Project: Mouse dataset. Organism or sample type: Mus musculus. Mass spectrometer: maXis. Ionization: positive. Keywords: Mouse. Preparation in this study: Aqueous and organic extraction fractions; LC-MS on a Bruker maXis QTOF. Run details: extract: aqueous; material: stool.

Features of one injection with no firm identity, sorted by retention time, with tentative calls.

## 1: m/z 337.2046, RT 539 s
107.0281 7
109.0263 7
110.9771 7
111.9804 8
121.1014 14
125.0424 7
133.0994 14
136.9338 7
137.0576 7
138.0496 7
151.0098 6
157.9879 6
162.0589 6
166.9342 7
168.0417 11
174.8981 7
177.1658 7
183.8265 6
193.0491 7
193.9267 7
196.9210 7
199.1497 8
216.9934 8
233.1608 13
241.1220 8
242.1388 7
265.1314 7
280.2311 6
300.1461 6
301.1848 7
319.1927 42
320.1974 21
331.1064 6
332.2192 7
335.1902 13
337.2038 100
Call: Mass differences fit H2O to 319.1927, 2 H2O to 301.1848. Fragments with one fitting formula: 121.1014 C9H13+. No confident formula. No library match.

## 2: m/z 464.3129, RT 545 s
97.0121 9
105.0678 9
121.0687 9
130.9975 21
137.1010 9
151.1068 9
152.0793 9
159.1234 15
164.0719 9
167.0347 10
196.0000 9 C4H7NO6P+
201.1604 11
207.0745 10
283.0605 11
291.1299 9
292.3000 100 C20H38N+
293.3038 34
294.3060 14
305.2067 12
310.3093 50 C20H40NO+
311.3148 18
315.2159 9
319.0152 10
336.6526 9
350.0088 11
355.2151 17
363.0784 9
371.2123 10
377.1988 9
390.2762 19 C20H41NO4P+ (loss of C3H6O2)
397.2209 9
406.4043 9
416.1960 9
426.1987 13
461.3761 21
464.3177 13
Call: A weak lead: LPE O-18:2, C23H46NO6P, [M+H]+. (p = 0.57)

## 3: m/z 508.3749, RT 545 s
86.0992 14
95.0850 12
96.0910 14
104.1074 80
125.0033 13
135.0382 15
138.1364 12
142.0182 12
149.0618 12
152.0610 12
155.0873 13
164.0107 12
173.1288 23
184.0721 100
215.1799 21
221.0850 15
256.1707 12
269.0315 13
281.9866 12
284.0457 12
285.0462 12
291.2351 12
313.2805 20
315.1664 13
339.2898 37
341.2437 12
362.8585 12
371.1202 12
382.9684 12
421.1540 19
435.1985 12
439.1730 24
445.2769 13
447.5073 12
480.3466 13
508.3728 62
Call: Composition C26H55NO6P+; not identified further.
